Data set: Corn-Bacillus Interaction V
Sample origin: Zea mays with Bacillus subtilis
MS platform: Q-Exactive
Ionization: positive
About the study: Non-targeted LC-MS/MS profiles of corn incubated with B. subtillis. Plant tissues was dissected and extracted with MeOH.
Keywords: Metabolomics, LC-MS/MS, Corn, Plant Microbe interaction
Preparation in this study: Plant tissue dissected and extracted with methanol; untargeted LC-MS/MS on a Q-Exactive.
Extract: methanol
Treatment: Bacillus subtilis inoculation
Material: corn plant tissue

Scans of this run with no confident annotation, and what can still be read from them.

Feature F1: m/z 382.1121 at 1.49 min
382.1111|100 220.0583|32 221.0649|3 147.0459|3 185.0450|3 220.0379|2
Best ion formula, uncertain: C15H21NNaO9+.
Peaks: 185.0450 = C8H9O5+ | 220.0583 = C9H11NNaO4+ | 221.0649 = C8H13O7+ | 382.1111 = C15H21NNaO9+ precursor

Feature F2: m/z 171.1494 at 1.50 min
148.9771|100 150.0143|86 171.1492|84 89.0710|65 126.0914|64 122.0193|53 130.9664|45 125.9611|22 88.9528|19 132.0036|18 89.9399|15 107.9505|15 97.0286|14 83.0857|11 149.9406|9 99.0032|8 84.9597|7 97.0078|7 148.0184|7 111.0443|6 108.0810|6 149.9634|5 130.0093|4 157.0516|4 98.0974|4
Best ion formula, uncertain: C9H19N2O+. Possibly formed in the source. Some main peaks are unassigned, so the spectrum may be mixed.

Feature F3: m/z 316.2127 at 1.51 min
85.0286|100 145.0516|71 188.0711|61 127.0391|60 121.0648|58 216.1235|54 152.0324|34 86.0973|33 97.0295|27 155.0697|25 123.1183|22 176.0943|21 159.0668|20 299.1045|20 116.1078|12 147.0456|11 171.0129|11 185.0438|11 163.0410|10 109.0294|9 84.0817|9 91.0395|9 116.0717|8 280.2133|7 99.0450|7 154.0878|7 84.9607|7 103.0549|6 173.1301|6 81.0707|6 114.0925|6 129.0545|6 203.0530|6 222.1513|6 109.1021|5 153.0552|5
Small ions: 127.0391 C6H7O3+, 116.1078 C6H14NO+, 103.0549 C8H7+, 91.0395 C3H7O3+, 86.0973 C5H12N+, 85.0286 C4H5O2+, 81.0707 C6H9+. Formula: undetermined. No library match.

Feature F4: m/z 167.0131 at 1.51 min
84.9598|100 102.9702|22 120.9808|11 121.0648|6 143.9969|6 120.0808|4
Likely inorganic or metal-containing ion.

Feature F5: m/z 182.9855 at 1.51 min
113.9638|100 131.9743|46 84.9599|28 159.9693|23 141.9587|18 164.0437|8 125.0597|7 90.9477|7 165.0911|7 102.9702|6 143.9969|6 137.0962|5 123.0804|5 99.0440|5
Likely inorganic or metal-containing ion.

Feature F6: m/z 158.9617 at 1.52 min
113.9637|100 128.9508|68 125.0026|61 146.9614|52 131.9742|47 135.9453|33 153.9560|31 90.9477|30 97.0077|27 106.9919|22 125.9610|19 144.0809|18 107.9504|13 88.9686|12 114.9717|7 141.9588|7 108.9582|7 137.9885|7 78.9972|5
Likely inorganic or metal-containing ion.

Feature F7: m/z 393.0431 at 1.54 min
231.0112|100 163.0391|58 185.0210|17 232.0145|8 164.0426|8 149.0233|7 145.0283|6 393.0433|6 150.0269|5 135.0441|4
[M+Na]+ of C15H14O11; best candidate, uncertain: 2-O-Caffeoylhydroxycitric acid, O=C(O)CC(O)(C(=O)O)C(OC(=O)C=Cc1ccc(O)c(O)c1)C(=O)O.
Ranked candidates for C15H14O11 [M+Na]+: 2-O-Caffeoylhydroxycitric acid, O=C(O)CC(O)(C(=O)O)C(OC(=O)C=Cc1ccc(O)c(O)c1)C(=O)O: 0.59 | something else: 0.41
Peaks: 135.0441 = C8H7O2+ | 145.0283 = C9H5O2+ | 149.0233 = C8H5O3+ | 163.0391 = C9H7O3+ | 185.0210 = C9H6NaO3+ | 231.0112 = C6H8NaO8+ | 393.0433 = C15H14NaO11+ precursor

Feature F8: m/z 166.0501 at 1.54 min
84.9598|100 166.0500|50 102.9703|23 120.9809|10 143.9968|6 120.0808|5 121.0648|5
Reads as calcium adduct ion (CaC2H12N3O3+).

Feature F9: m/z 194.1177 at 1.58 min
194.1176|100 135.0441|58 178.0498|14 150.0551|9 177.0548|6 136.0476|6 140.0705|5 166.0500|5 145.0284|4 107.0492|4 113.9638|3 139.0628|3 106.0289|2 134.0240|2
C11H16NO2+; most likely C11H15NO2 as [M+H]+. No structure assigned.
Peaks: 106.0289 = C6H4NO+ (C5H12O lost) | 107.0492 = C7H7O+ (C4H9NO lost) | 135.0441 = C8H7O2+ (C3H9N lost) | 140.0705 = C7H10NO2+ (C4H6 lost) | 150.0551 = C8H8NO2+ (C3H8 lost) | 194.1176 = C11H16NO2+ precursor

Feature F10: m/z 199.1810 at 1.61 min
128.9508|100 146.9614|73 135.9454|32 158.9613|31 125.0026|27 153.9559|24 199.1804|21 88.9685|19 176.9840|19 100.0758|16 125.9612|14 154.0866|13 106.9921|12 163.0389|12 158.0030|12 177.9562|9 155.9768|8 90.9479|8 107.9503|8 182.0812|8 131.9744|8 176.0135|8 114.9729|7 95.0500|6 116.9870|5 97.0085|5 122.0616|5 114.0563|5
Best ion formula, uncertain: C11H23N2O+. This spectrum alone may not be enough to confirm it. Some main peaks are unassigned, so the spectrum may be mixed.

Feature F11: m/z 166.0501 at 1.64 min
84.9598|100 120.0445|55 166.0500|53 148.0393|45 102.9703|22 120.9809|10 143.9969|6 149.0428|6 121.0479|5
Best ion formula, uncertain: C8H8NO3+.

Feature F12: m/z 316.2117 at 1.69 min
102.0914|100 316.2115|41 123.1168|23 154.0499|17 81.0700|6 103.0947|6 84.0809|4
C16H30NO5+; most likely C16H29NO5 as [M+H]+. No structure assigned. Likely class: Fatty Acyls.
Ranked candidates for C16H29NO5 [M+H]+: COC(=O)CCC(=O)OCCN1C(C)(C)CC(O)CC1(C)C: 0.11 | CC1(C)CC(OC(=O)CCCC(=O)O)CC(C)(C)N1CCO (in silico): 0.03 | COC(=O)CCC(=O)OC1CC(C)(C)N(CCO)C(C)(C)C1 (in silico): 0.03 | something else: 0.83
Peaks: 81.0700 = C6H9+ | 84.0809 = C5H10N+ | 102.0914 = C5H12NO+ | 123.1168 = C9H15+ | 154.0499 = C7H8NO3+ | 316.2115 = C16H30NO5+ precursor

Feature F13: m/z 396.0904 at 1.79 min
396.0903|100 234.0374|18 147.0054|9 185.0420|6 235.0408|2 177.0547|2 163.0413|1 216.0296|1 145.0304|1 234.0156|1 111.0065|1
[M+Na]+ of C15H19NO10; a weak lead is DIMBOA + O-Hex, COc1ccc2c(c1)OC(OC1OC(CO)C(O)C(O)C1O)C(=O)N2O or something close to it.
Ranked candidates for C15H19NO10 [M+Na]+: DIMBOA + O-Hex, COc1ccc2c(c1)OC(OC1OC(CO)C(O)C(O)C1O)C(=O)N2O: 0.52 | O=C1C(OC2OC(CO)C(O)C(O)C2O)Oc2cc(CO)ccc2N1O: 0.05 | COC(=O)CC(C=CC(=O)O)=C(C#N)OC1OC(CO)C(O)C(O)C1O: 0.03 | something else: 0.40
Peaks: 147.0054 = C6H4NaO3+ | 177.0547 = C10H9O3+ | 185.0420 = C6H10NaO5+ | 216.0296 = C11H6NO4+ | 234.0374 = C9H9NNaO5+ | 396.0903 = C15H19NNaO10+ precursor

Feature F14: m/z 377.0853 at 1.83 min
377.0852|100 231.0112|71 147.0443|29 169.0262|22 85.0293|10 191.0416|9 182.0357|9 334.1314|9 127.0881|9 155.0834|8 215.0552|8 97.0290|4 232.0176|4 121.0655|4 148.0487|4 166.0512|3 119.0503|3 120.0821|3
[M+Na]+ of C16H18O9; a weak lead is Chlorogenic Acid, O=C(C=Cc1ccc(O)c(O)c1)OC1CC(O)(C(=O)O)CC(O)C1O or something close to it. This scan alone may not settle the call.
Ranked candidates for C16H18O9 [M+Na]+: Chlorogenic Acid, O=C(C=Cc1ccc(O)c(O)c1)OC1CC(O)(C(=O)O)CC(O)C1O: 0.44 | Cryptochlorogenic acid, O=C(C=Cc1ccc(O)c(O)c1)OC1C(O)CC(O)(C(=O)O)CC1O: 0.10 | 1-Caffeoylquinic acid, O=C(C=Cc1ccc(O)c(O)c1)OC1(C(=O)O)CC(O)C(O)C(O)C1: 0.05 | O=C(C=Cc1ccc(O)c(O)c1)OC1CC(O)C(C(=O)O)C(O)C1O: 0.04 | O=C(C=Cc1cccc(O)c1O)OC1C(O)CC(O)(C(=O)O)CC1O: 0.03 | something else: 0.34
Peaks: 85.0293 = C4H5O2+ | 97.0290 = C5H5O2+ | 121.0655 = C8H9O+ | 147.0443 = C9H7O2+ | 169.0262 = C9H6NaO2+ | 215.0552 = C9H11O6+ | 231.0112 = C6H8NaO8+ | 377.0852 = C16H18NaO9+ precursor

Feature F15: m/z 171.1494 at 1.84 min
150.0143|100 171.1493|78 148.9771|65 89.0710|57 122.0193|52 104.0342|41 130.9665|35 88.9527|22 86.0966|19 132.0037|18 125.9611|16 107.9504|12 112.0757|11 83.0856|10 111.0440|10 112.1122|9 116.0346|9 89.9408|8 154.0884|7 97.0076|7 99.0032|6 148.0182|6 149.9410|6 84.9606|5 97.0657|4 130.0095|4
Best ion formula, uncertain: C9H19N2O+. This spectrum alone may not be enough to confirm it. Some main peaks are unassigned, so the spectrum may be mixed.

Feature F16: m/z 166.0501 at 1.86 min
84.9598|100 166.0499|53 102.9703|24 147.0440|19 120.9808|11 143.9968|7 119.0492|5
The ion is C8H8NO3+. Possibly formed in the source. Some main peaks are unassigned, so the spectrum may be mixed.
